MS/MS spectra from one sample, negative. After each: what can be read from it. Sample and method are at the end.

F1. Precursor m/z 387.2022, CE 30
59.014 Th, 100 C2H3O2-
64.915 Th, 13
141.017 Th, 23
166.933 Th, 12
387.202 Th, 38 precursor
What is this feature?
Best ion formula, uncertain: C19H31O8-. Confidence 0.52. The spectrum may be mixed. Retention time: 17.5 min.

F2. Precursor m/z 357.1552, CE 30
57.902 Th, 23
59.014 Th, 100 C2H3O2-
87.009 Th, 54 C3H3O3-
95.959 Th, 21
283.229 Th, 24
Annotation?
Best ion formula, uncertain: C17H25O8-. Confidence 0.85. The spectrum may be mixed. Retention time: 17.4 min.

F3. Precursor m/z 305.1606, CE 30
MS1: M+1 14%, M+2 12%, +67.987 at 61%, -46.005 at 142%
59.014 Th, 100 C2H3O2-
82.095 Th, 13
97.066 Th, 19 C6H9O-
113.061 Th, 27 C6H9O2-
141.017 Th, 71
195.980 Th, 15
Identity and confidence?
Best ion formula, uncertain: C14H25O7-. This scan alone may not settle the call. Confidence 0.74. Retention time: 17.5 min.

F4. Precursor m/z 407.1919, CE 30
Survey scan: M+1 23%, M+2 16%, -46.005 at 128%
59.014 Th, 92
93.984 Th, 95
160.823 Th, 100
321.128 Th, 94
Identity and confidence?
Best ion formula, uncertain: C18H31O10-. This scan alone may not settle the call. Some main peaks are unassigned, so the spectrum may be mixed. Retention time: 17.5 min.

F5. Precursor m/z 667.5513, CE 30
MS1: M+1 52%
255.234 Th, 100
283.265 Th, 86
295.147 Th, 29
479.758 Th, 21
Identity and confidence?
Best ion formula, uncertain: C40H75O7-. Retention time: 17.4 min.

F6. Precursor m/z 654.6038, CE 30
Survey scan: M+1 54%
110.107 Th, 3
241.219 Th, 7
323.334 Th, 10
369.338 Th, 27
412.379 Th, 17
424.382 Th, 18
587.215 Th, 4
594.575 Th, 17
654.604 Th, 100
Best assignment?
The ion is C40H80NO5-. This scan alone may not settle the call. Retention time: 17.4 min.

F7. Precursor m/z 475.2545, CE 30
59.014 Th, 100 C2H3O2-
87.009 Th, 35 C3H3O3-
111.144 Th, 34
163.154 Th, 29
244.977 Th, 50
325.181 Th, 32 C21H25O3-
398.818 Th, 31
Best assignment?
Best ion formula, uncertain: C23H39O10-. This scan alone may not settle the call. Confidence 0.83. The spectrum may be mixed. Retention time: 17.5 min.

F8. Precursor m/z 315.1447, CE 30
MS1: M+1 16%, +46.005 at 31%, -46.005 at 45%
59.014 Th, 100 C2H3O2-
87.009 Th, 15 C3H3O3-
99.008 Th, 14 C4H3O3-
255.232 Th, 15
315.143 Th, 23 precursor
Identity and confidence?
The ion is C15H23O7-. This scan alone may not settle the call. Confidence 0.91. Retention time: 17.5 min.

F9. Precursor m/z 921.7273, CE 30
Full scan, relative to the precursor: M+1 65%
168.043 Th, 68 C4H11NO4P-
281.250 Th, 13
375.364 Th, 9 C26H47O-
568.411 Th, 10
759.869 Th, 12
823.251 Th, 11
847.689 Th, 100 C47H96N2O8P- (loss of C3H6O2)
848.703 Th, 18
891.476 Th, 11
Which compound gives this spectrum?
Tentatively the lipid SM 43:0;O4 (C48H99N2O8P, [M+CH3COO]-). Confidence 0.63. Retention time: 17.5 min.

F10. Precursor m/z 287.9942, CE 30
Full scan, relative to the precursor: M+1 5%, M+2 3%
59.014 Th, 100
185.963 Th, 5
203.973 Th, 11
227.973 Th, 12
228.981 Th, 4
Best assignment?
Formula candidates: C8H8N3O5P2-, score 0.65; C6H11NO8PS-, score 0.18. The first would be C8H9N3O5P2 as [M-H]-. Assuming C8H8N3O5P2-: main product ions: 227.973 C6H4N3O3P2-, 203.973 C4H4N3O3P2-, 59.014 C2H3O2-. Neutral losses: C2H4O2 to 227.973. Retention time: 17.4 min.

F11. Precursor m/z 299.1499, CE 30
59.014 Th, 85 C2H3O2-
87.009 Th, 45 C3H3O3-
111.913 Th, 26
184.889 Th, 26
217.001 Th, 46
299.150 Th, 100 precursor
Best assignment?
Best ion formula, uncertain: C15H23O6-. This ion alone may not settle the call. Confidence 0.87. The spectrum may be mixed. Retention time: 17.4 min.

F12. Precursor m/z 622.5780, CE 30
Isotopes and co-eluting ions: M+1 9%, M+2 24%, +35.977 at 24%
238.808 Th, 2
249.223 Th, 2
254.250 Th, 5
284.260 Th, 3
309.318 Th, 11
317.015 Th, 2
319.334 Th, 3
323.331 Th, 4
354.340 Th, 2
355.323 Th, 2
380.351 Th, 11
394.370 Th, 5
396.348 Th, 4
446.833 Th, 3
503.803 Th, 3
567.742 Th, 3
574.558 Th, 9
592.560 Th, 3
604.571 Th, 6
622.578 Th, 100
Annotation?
The ion is C39H76NO4-. Retention time: 17.4 min.

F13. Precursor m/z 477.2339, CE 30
59.014 Th, 100 C2H3O2-
97.066 Th, 36 C6H9O-
99.045 Th, 38 C5H7O2-
113.061 Th, 29 C6H9O2-
137.991 Th, 23
163.076 Th, 25 C10H11O2-
318.841 Th, 25
370.424 Th, 28
Best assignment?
Best ion formula, uncertain: C22H37O11-. Confidence 0.62. The spectrum may be mixed. Retention time: 17.5 min.

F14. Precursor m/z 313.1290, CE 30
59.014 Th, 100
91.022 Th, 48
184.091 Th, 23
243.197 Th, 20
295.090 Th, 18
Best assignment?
The ion is C15H21O7-. This ion alone may not settle the call. The spectrum may be mixed. Retention time: 17.4 min.

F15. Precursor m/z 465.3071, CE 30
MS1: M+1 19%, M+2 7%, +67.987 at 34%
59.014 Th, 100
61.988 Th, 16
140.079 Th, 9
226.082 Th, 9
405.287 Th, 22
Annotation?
Neutral losses: C2H4O2 to 405.287. Retention time: 17.5 min.

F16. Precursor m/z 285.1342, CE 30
59.014 Th, 100 C2H3O2-
86.027 Th, 26
87.009 Th, 30 C3H3O3-
241.112 Th, 24
285.134 Th, 37 precursor
What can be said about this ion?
C14H21O6-; most likely C14H22O6 as [M-H]-. No structure assigned. Confidence 0.72. The spectrum may be mixed. Retention time: 17.4 min.

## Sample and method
Sample origin: Caenorhabditis elegans
Mass spectrometer: Thermo Orbitrap ID-X Tribrid
Sample: material: whole worms (day 1 adults); genotype: osm-8(dr170) ptr-23(dr180) double mutant; method: negative mode lipidomics, C18; time: day 1 adult; medium: NGM plates with OP50, 51 mM NaCl; sample source: C.Elegans tissue
Dataset: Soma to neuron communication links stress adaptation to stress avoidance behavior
